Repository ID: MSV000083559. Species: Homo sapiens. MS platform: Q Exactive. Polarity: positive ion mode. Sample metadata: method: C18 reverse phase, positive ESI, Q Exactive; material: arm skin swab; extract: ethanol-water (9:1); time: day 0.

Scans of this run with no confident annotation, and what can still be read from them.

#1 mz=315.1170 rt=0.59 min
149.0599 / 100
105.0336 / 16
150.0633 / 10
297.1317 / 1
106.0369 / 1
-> Tentative composition C11H20N2NaO7+. Another ion of the same compound would help confirm this. (p = 0.59)

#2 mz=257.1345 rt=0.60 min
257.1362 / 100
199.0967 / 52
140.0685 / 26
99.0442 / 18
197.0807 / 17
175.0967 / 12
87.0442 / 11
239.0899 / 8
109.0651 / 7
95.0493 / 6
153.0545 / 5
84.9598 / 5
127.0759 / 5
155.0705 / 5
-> Fragments with one fitting formula: 87.0442 C4H7O2+. No formula scored well. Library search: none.

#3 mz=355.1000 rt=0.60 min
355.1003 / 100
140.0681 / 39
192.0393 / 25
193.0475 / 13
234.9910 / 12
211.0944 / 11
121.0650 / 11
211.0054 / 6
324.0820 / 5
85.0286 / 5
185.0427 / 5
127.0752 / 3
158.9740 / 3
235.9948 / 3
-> Mass differences fit C6H10O5 to 193.0475. Assigned ions: 211.0944 C9H16NaO4+, 211.0054 C3H8NaO9+, 193.0475 C8H10NaO4+, 121.0650 C8H9O+. Ion C14H20NaO9+, likely [M+Na]+ of C14H20O9; structure open. (p = 0.79).
Ranked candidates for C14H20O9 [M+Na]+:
- Leonuriside A, COc1cc(O)cc(OC)c1OC1OC(CO)C(O)C(O)C1O, p=0.08
- Koaburaside, COc1cc(OC2OC(CO)C(O)C(O)C2O)cc(OC)c1O, p=0.05
- something else, p=0.87

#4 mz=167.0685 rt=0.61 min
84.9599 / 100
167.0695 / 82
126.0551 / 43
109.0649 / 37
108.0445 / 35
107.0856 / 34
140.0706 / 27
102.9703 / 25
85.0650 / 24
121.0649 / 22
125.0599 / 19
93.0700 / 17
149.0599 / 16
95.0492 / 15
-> Fragments with one fitting formula: 107.0856 C8H11+, 93.0700 C7H9+. No formula scored well. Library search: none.

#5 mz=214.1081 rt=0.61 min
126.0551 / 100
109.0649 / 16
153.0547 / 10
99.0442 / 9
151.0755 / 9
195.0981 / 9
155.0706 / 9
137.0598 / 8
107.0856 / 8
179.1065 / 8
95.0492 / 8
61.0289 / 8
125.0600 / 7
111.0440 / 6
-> Tentative composition C10H16NO4+. A better scan would help confirm this. (p = 0.87)

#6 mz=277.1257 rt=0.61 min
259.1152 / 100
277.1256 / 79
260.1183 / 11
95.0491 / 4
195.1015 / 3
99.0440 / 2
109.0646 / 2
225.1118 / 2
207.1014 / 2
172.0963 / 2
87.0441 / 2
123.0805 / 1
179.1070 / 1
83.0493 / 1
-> Mass differences fit H2O to 259.1152. Ion C10H22NaO7+, likely [M+Na]+ of C10H22O7; structure open. A better scan would help confirm this. (p = 0.71)

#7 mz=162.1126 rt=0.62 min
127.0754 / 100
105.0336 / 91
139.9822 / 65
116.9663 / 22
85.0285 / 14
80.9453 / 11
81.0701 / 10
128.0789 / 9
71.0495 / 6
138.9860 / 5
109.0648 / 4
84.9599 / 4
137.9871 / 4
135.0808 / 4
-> Mass differences fit H2O + NH3 to 127.0754. Peaks explained: 127.0754 C7H11O2+, 85.0285 C4H5O2+. Ion C7H16NO3+, likely [M+NH4]+ of C7H12O3; structure open. Much of the strong signal is not assigned to this ion.

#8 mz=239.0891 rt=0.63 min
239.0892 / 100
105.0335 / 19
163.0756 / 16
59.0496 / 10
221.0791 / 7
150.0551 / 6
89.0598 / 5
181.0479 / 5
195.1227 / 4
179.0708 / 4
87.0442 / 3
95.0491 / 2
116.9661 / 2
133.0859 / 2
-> Mass differences fit H2O to 221.0791. Tentative composition C10H16NaO5+. A better scan would help confirm this. (p = 0.76)

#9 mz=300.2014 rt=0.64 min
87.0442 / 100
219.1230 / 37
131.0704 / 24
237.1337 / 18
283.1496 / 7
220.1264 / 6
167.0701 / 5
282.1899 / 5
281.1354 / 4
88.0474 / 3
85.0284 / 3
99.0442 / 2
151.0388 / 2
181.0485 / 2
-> Peaks explained: 237.1337 C10H21O6+, 219.1230 C10H19O5+, 131.0704 C6H11O3+, 87.0442 C4H7O2+. Tentatively Hexaethylene glycol, OCCOCCOCCOCCOCCOCCO (C12H26O7, [M+NH4]+). (p = 0.59).
Ranked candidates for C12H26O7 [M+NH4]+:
- Hexaethylene glycol, OCCOCCOCCOCCOCCOCCO, p=0.59
- something else, p=0.41

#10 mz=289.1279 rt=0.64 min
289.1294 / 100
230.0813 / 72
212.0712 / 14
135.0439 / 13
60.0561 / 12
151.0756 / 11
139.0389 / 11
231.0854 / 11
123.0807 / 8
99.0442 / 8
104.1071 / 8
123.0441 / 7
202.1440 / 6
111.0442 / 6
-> Tentative composition C14H17N4O3+. A better scan would help confirm this. (p = 0.66).
Ranked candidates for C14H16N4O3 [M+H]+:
- Piromidic acid, CCn1cc(C(=O)O)c(=O)c2cnc(N3CCCC3)nc21, p=0.22
- something else, p=0.78

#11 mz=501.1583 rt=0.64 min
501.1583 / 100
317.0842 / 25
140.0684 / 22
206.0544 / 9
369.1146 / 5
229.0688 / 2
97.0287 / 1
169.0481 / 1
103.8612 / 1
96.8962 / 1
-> Mass differences fit C5H8O4 to 369.1146. Ion C20H30NaO13+, likely [M+Na]+ of C20H30O13; structure open. A better scan would help confirm this. (p = 0.92)

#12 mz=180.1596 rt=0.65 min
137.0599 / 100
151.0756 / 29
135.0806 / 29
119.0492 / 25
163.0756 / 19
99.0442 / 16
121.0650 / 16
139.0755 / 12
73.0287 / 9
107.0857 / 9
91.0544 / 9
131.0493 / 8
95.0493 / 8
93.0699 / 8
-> No formula scored well. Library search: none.

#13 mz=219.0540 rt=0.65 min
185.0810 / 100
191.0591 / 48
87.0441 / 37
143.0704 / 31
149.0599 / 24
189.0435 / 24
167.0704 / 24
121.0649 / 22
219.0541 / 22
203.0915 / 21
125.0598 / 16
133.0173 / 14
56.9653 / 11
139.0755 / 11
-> Probably not a sample metabolite as such: calcium adduct ion, CaC7H15O5+. A better scan would help confirm this. (p = 0.95)

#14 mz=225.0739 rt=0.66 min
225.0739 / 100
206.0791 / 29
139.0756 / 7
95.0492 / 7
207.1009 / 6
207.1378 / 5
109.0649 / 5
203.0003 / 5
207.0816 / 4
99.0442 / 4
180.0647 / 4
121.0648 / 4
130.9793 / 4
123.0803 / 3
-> Tentative composition C9H14NaO5+. A better scan would help confirm this.

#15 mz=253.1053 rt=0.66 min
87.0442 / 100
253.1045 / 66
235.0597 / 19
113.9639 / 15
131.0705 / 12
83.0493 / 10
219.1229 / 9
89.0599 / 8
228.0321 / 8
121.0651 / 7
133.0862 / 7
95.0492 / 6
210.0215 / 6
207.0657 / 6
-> Main product ions: 131.0705 C6H11O3+, 89.0599 C4H9O2+, 87.0442 C4H7O2+, 83.0493 C5H7O+. Tentative composition C11H18NaO5+. (p = 0.61).
Ranked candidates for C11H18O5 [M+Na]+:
- 2-[2-(2-prop-2-ynoxyethoxy)ethoxy]ethyl acetate, C#CCOCCOCCOCCOC(C)=O, p=0.16
- something else, p=0.84

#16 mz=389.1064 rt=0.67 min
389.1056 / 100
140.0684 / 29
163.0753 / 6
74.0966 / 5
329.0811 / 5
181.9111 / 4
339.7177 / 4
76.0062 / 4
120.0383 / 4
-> Ion formula C14H22NaO11+; adduct and structure open. Another ion of the same compound would help confirm this.

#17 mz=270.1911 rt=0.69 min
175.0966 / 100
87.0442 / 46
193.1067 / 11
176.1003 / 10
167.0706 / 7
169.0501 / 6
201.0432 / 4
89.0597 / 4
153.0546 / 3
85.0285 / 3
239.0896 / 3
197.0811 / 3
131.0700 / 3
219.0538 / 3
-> Tentative composition C11H28NO6+. (p = 0.65)

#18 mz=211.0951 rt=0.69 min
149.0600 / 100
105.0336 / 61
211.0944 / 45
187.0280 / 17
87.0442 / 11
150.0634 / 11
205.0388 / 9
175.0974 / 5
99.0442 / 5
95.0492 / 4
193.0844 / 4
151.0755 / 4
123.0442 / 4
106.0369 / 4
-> Tentative composition C11H15O4+. A better scan would help confirm this. (p = 0.57)

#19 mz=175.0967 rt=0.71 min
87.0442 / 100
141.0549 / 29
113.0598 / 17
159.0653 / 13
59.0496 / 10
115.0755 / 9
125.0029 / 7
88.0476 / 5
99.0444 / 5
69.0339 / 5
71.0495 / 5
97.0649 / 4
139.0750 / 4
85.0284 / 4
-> Peaks explained: 159.0653 C7H11O4+, 141.0549 C7H9O3+, 113.0598 C6H9O2+, 87.0442 C4H7O2+. Ion C8H15O4+, likely [M+H]+ of C8H14O4; structure open. (p = 0.84)

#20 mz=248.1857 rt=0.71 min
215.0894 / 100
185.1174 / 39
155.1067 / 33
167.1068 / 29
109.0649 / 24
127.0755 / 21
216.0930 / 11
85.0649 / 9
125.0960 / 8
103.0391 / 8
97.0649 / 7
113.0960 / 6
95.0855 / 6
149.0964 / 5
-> Tentative composition C12H26NO4+. (p = 0.62)

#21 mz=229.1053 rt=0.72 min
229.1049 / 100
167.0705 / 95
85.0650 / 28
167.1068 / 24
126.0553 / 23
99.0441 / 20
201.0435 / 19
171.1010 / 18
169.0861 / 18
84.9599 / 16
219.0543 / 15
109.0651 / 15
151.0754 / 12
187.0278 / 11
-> Ion formula C9H18NaO5+; adduct and structure open. A better scan would help confirm this.

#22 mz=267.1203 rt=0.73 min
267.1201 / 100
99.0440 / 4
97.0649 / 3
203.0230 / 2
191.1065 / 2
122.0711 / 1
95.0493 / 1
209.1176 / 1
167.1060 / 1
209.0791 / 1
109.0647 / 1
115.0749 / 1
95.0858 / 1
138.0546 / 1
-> Ion C12H20NaO5+, likely [M+Na]+ of C12H20O5; structure open. A better scan would help confirm this. (p = 0.74)

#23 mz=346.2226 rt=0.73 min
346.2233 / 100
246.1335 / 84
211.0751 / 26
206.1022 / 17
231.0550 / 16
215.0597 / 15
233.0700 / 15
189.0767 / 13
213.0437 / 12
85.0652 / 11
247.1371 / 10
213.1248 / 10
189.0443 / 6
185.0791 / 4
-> Ion C17H32NO6+, likely [M+H]+ of C17H31NO6; structure open. A better scan would help confirm this. (p = 0.83).
Ranked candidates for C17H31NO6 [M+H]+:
- CC1(C)CC(O)CC(C)(C)N1CCOC(=O)CCC(=O)OCCO (in silico), p=0.12
- COC(=O)CC(OCCN1C(C)(C)CC(O)CC1(C)C)C(=O)OC, p=0.10
- COC(=O)CC(C(=O)OC)C(O)CN1C(C)(C)CC(O)CC1(C)C, p=0.03
- something else, p=0.75

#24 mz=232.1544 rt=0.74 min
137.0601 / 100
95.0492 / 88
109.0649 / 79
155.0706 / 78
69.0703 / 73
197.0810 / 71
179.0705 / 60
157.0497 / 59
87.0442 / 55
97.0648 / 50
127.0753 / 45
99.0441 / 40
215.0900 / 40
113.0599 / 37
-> Tentative composition C11H22NO4+. (p = 0.87)

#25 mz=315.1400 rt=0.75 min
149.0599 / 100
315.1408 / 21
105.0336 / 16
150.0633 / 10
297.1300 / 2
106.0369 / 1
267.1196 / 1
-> Ranked ion formulas (unconfirmed): C10H23N2O9+ (100% of fragment height). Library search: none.

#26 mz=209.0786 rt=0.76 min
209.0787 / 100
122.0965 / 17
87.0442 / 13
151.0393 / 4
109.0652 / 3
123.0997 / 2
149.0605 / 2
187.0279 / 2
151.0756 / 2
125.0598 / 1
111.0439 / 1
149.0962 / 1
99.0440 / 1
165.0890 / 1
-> Ion formula C9H14NaO4+; adduct and structure open. Another ion of the same compound would help confirm this.

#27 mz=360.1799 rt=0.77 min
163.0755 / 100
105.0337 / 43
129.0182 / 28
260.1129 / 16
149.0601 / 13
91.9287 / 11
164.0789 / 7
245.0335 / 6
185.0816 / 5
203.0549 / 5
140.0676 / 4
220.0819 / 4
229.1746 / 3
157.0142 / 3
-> Peaks explained: 163.0755 C10H11O2+, 149.0601 C9H9O2+, 129.0182 C5H5O4+, 105.0337 C7H5O+. Ion C20H26NO5+, likely [M+NH4]+ of C20H22O5; structure open. (p = 0.74).
Ranked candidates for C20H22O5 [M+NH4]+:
- Di(propylene glycol) dibenzoate, CC(COCC(C)OC(=O)c1ccccc1)OC(=O)c1ccccc1, p=0.17
- 2-(2-benzoyloxypropoxy)propyl benzoate, CC(COC(=O)c1ccccc1)OCC(C)OC(=O)c1ccccc1, p=0.12
- 3-(3-benzoyloxypropoxy)propyl benzoate, O=C(OCCCOCCCOC(=O)c1ccccc1)c1ccccc1, p=0.09
- 2-(1-benzoyloxypropan-2-yloxy)propyl benzoate, CC(COC(=O)c1ccccc1)OC(C)COC(=O)c1ccccc1, p=0.06
- 1-(1-benzoyloxypropoxy)propyl benzoate, CCC(OC(=O)c1ccccc1)OC(CC)OC(=O)c1ccccc1, p=0.04
- something else, p=0.52

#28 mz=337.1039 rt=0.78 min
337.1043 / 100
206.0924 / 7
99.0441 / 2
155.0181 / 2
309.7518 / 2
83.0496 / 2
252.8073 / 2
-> Tentative composition C18H18NaO5+. A better scan would help confirm this.

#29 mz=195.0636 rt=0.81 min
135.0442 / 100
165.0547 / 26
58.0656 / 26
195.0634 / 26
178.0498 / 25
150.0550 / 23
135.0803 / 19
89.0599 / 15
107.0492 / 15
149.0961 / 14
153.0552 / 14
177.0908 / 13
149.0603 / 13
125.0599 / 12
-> Ion C10H11O4+, likely [M+H]+ of C10H10O4; structure open. (p = 0.77)
